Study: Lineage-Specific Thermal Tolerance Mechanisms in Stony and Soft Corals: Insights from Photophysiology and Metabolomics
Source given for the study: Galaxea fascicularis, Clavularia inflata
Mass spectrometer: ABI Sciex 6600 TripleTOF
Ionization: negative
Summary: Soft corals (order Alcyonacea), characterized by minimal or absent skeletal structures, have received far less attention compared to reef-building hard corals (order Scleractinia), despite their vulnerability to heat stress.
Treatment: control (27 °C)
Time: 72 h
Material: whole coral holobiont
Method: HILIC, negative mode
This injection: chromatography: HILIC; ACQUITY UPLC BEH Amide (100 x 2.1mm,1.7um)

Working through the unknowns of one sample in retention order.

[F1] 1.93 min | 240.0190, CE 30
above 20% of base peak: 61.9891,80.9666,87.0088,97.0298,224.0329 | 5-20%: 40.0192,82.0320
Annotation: Low-mass fragments fit 87.0088 C3H3O3-, 40.0192 C2H2N-. The spectrum may be mixed.

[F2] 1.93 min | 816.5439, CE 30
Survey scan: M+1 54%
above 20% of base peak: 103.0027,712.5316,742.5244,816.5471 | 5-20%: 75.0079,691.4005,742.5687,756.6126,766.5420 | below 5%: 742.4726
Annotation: Low-mass fragments fit 103.0027 C3H3O4-, 75.0079 C2H3O3-.

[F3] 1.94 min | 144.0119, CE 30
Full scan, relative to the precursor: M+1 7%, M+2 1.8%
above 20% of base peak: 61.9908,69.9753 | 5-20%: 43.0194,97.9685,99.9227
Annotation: Ion formula C5H6NO2S-; adduct and structure open. Another ion of the same compound would help confirm this. Some main peaks are unassigned, so the spectrum may be mixed.

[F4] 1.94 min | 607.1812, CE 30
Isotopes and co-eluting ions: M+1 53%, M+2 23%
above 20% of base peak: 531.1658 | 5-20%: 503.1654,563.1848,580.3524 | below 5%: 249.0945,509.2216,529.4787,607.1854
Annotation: Ranked ion formulas (unconfirmed): C32H31O12- 0.25.

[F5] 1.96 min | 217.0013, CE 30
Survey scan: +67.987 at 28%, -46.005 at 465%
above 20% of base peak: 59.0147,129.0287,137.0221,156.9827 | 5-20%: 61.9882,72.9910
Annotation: Ion formula probably C4H9O8S-. Another ion of the same compound would help confirm this.
Peak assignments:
- 156.9827 C2H5O6S-
- 59.0147 C2H3O2-

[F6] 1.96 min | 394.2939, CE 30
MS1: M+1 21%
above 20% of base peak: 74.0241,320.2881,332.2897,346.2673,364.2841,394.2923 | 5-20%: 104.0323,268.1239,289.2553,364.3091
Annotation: Ion C23H40NO4-, likely [M-H]- of C23H41NO4; structure open.

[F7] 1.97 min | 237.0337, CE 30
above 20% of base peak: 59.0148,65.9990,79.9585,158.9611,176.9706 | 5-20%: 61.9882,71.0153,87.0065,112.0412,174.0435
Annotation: Low-mass fragments fit 112.0412 C5H6NO2-, 71.0153 C3H3O2-, 59.0148 C2H3O2-.

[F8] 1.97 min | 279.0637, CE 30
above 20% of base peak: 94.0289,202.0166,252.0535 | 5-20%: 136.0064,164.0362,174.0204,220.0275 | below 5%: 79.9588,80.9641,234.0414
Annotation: Ion formula probably C9H15N2O6S-.
Peak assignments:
- 252.0535 C8H14NO6S-
- 234.0414 C8H12NO5S-
- 220.0275 C7H10NO5S-
- 202.0166 C7H8NO4S-
- 164.0362 C8H6NO3-
- 136.0064 C3H6NO3S-
- 94.0289 C5H4NO-
- 80.9641 HO3S-

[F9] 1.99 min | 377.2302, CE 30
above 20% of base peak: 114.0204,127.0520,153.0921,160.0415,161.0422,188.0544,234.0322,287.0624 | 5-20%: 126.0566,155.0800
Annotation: Ion formula probably C22H33O5-. This scan alone may not settle the call. Some main peaks are unassigned, so the spectrum may be mixed. The spectrum may be mixed.

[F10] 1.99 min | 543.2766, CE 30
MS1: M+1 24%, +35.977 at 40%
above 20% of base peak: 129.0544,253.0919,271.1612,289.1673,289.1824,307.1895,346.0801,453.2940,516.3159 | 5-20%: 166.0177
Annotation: Ion formula probably C27H43O11-. This scan alone may not settle the call.

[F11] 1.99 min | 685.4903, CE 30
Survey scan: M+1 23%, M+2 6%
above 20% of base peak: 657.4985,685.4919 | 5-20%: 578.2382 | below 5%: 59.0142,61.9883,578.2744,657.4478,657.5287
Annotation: Mass differences fit CO to 657.4985. Low-mass fragments fit 59.0142 C2H3O2-.

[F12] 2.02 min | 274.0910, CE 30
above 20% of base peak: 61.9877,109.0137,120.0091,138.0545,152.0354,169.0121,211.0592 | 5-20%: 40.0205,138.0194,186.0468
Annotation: Ranked ion formulas (unconfirmed): C11H16NO7- 0.61. Under C11H16NO7-: peaks explained: 211.0592 C10H11O5-, 169.0121 C7H5O5-, 152.0354 C7H6NO3-, 138.0545 C7H8NO2-, 138.0194 C6H4NO3-, 109.0137 C2H5O5-, 40.0205 C2H2N-.

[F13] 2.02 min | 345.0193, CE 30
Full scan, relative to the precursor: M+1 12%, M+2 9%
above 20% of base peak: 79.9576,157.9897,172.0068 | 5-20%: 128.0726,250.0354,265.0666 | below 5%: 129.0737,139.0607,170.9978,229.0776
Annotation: The ion at 172.0068 would be the monomer if this is a proton-bound dimer. Ranked ion formulas (unconfirmed): C12H13N2O6S2- 0.15.

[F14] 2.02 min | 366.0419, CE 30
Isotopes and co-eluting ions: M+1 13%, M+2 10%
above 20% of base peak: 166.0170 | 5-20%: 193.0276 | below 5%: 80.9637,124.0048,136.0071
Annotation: Ranked ion formulas (unconfirmed): C19H12NO5S- 0.40.

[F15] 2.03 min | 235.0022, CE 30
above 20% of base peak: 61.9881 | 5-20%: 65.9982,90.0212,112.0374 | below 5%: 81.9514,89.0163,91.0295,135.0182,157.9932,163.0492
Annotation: Ranked ion formulas (unconfirmed): C6H7N2O6S- 0.70. Under C6H7N2O6S-: assigned ions: 90.0212 C2H4NO3-, 65.9982 C3NO-. The spectrum may be mixed.

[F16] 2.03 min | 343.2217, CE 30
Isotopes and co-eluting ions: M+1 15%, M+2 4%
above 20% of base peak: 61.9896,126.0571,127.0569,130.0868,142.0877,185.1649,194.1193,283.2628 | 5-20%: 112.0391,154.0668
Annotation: Ranked ion formulas (unconfirmed): C17H31N2O5- 0.59. Under C17H31N2O5-: assigned ions: 194.1193 C11H16NO2-, 185.1649 C10H21N2O-, 154.0668 C11H8N-, 142.0877 C7H12NO2-, 130.0868 C6H12NO2-, 127.0569 C10H7-, 126.0571 C6H8NO2-, 112.0391 C5H6NO2-.

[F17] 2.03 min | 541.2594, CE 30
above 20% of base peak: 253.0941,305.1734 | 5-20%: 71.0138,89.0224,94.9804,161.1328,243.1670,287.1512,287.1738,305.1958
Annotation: Low-mass fragments fit 89.0224 C3H5O3-, 71.0138 C3H3O2-.

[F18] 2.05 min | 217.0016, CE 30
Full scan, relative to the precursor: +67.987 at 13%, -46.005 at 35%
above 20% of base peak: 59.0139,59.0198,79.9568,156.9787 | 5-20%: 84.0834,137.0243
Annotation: Ranked ion formulas (unconfirmed): C8H9O3S2- 0.10. Low-mass fragments fit 59.0139 C2H3O2-.

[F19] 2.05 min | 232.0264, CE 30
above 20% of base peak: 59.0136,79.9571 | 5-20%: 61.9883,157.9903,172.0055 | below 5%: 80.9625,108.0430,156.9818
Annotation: Ranked ion formulas (unconfirmed): C8H10NO5S- 0.59. The first would be C8H11NO5S as [M-H]-. Under C8H10NO5S-: fragment formulas: 172.0055 C6H6NO3S-, 157.9903 C5H4NO3S-, 59.0136 C2H3O2-.

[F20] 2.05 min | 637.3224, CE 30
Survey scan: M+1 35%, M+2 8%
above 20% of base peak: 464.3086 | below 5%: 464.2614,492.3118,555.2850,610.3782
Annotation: Ranked ion formulas (unconfirmed): C33H49O12- 0.31.

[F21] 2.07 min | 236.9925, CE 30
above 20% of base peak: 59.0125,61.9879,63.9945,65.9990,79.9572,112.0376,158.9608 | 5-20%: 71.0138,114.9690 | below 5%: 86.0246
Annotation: Reads as inorganic or metal-containing ion. This scan alone may not settle the call. The spectrum may be mixed.

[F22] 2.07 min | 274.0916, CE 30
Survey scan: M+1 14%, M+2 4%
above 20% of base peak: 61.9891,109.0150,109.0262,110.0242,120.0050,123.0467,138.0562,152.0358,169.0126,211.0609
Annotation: Ranked ion formulas (unconfirmed): C11H16NO7- 0.83. Under C11H16NO7-: peaks explained: 211.0609 C10H11O5-, 169.0126 C7H5O5-, 152.0358 C7H6NO3-, 138.0562 C7H8NO2-, 123.0467 C7H7O2-, 110.0242 C5H4NO2-, 109.0150 C2H5O5-.

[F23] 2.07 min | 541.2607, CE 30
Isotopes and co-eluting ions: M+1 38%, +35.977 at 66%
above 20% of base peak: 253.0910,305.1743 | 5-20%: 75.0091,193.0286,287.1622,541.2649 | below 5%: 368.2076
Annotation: Ranked ion formulas (unconfirmed): C27H41O11- 0.27. Low-mass fragments fit 75.0091 C2H3O3-.

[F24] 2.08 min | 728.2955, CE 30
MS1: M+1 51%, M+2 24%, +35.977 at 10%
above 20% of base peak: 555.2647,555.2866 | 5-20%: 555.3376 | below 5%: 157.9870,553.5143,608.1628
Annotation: Ranked ion formulas (unconfirmed): C30H50NO19- 0.54.

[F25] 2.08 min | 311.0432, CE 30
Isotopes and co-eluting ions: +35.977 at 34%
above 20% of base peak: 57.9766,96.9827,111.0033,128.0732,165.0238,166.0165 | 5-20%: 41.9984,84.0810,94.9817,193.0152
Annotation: Ranked ion formulas (unconfirmed): C11H11N4O5S- 0.11. Low-mass fragments fit 84.0810 C5H10N-.

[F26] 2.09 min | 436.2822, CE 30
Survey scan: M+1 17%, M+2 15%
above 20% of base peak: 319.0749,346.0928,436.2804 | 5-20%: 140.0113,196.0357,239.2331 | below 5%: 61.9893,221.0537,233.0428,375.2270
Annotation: Ion formula probably C21H43NO6P-.

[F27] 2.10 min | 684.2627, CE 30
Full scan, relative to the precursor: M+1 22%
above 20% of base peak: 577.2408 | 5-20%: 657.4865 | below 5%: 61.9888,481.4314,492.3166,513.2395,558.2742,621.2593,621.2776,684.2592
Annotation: Ranked ion formulas (unconfirmed): C35H42NO13- 0.48.

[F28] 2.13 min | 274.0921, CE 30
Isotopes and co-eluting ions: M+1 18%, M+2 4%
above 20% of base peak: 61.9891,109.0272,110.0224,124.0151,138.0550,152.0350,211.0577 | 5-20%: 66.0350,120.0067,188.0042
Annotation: Unknown.

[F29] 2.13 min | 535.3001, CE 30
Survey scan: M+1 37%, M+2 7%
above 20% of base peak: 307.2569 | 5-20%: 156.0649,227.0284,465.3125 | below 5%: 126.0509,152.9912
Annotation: Tentatively the lipid LPG 20:2 (C26H49O9P, [M-H]-).

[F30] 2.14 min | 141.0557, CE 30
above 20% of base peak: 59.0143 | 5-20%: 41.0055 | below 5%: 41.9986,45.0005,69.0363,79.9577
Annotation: Ion C7H9O3-, likely [M-H]- of C7H10O3; structure open. The spectrum may be mixed.
Peak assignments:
- 59.0143 C2H3O2-

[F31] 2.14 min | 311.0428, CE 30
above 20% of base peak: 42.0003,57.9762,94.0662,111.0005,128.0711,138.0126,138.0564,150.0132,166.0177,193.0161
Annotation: Ranked ion formulas (unconfirmed): C11H11N4O5S- 0.08.

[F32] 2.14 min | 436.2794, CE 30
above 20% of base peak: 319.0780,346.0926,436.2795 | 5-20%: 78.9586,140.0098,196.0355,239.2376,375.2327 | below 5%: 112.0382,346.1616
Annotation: Ion formula probably C21H43NO6P-.

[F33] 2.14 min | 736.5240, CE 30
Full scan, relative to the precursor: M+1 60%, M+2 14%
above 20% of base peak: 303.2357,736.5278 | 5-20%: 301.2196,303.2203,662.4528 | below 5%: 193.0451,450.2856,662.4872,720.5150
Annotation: Ion formula probably C42H75NO7P-.
Peak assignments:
- 736.5278 C42H75NO7P- precursor
- 662.4872 C39H69NO5P-
- 662.4528 C38H65NO6P-
- 303.2357 C20H31O2-
- 301.2196 C20H29O2-

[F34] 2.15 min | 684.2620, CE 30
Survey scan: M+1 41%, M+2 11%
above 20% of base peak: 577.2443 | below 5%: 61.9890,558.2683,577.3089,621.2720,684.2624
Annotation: Ranked ion formulas (unconfirmed): C28H47NO16P- 0.42; C35H42NO13- 0.37.
